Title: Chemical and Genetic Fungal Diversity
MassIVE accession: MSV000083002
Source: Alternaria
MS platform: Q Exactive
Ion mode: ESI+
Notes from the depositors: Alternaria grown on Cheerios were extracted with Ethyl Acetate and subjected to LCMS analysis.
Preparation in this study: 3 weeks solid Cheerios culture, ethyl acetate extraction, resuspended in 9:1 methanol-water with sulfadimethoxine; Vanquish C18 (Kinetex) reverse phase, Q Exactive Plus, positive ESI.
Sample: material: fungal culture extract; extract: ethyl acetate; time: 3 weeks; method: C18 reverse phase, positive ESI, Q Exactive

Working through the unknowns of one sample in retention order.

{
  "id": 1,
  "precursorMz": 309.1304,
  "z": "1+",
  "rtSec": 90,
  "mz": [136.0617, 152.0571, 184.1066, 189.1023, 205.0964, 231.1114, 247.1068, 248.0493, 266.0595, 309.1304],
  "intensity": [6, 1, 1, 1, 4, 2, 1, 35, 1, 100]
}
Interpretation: Ion formula probably C14H22NaO6+. Another ion of the same compound would help confirm this.

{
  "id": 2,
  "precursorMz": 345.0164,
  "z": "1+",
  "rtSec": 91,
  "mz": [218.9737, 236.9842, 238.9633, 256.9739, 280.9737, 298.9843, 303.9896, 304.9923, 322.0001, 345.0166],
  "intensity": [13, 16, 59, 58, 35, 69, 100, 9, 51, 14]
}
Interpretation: Reads as inorganic or metal-containing ion. Confidence 0.80.

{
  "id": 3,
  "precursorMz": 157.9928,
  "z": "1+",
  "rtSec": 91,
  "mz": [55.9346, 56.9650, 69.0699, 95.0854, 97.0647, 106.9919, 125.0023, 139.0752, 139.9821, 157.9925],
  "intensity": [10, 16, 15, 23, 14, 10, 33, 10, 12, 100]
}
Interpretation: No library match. No formula scored well. Neutral losses: H2O to 139.9821.

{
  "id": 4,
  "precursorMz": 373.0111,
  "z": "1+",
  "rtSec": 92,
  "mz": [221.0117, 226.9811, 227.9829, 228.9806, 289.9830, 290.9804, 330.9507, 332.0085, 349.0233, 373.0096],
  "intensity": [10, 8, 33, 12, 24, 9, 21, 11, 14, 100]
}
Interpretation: Ion formula probably C13H16Cl2KN2O4+. Another ion of the same compound would help confirm this.

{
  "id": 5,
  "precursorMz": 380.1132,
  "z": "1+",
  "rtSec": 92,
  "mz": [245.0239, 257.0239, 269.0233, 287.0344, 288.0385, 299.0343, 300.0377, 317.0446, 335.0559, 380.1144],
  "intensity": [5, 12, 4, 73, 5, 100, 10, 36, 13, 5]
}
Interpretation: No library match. Formula candidates: C16H23NNaO6S+, score 0.11. Neutral losses: C2H7N to 335.0559.

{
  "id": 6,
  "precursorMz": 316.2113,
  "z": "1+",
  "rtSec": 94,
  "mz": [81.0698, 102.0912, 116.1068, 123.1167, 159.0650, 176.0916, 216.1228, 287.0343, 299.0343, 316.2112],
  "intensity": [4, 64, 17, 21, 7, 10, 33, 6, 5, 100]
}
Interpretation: Tentatively COC(=O)CCC(=O)OCCN1C(C)(C)CC(O)CC1(C)C or a related isomer (C16H29NO5, [M+H]+). Confidence 0.52.
Structure candidates for C16H29NO5 [M+H]+, most likely first: COC(=O)CCC(=O)OCCN1C(C)(C)CC(O)CC1(C)C, p=0.16 | C=C(CC(=O)OC)OOCCN1C(C)(C)CC(O)CC1(C)C, p=0.06 | COC(=O)CCC(=O)OCCN1C(C)(C)CCC(O)C1(C)C, p=0.05 | COC(=O)CCC(=O)OC1CC(C)(C)N(CCO)C(C)(C)C1 (in silico), p=0.03 | not listed, p=0.70
Peak formulas, by exact mass: 81.0698 = C6H9+ | 102.0912 = C5H12NO+ | 116.1068 = C6H14NO+ | 123.1167 = C9H15+ | 159.0650 = C7H11O4+ | 176.0916 = C7H14NO4+ | 216.1228 = C10H18NO4+ | 316.2112 = precursor

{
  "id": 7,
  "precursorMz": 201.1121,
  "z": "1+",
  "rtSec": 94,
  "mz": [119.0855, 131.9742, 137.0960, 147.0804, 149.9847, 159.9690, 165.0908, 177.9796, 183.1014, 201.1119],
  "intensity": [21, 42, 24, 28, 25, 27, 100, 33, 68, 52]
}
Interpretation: C10H17O4+; most likely C10H16O4 as [M+H]+. No structure assigned. Confidence 0.87.
Peak formulas, by exact mass: 119.0855 = C9H11+ | 137.0960 = C9H13O+ | 147.0804 = C10H11O+ | 165.0908 = C10H13O2+ | 183.1014 = C10H15O3+ | 201.1119 = precursor

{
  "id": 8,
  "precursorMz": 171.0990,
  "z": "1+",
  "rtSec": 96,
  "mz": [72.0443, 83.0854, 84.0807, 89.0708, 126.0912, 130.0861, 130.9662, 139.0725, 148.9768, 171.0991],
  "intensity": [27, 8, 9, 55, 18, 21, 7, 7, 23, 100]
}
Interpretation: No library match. No formula scored well. Neutral losses: CH4O to 139.0725. By mass alone: 130.0861 C6H12NO2+, 126.0912 C7H12NO+.
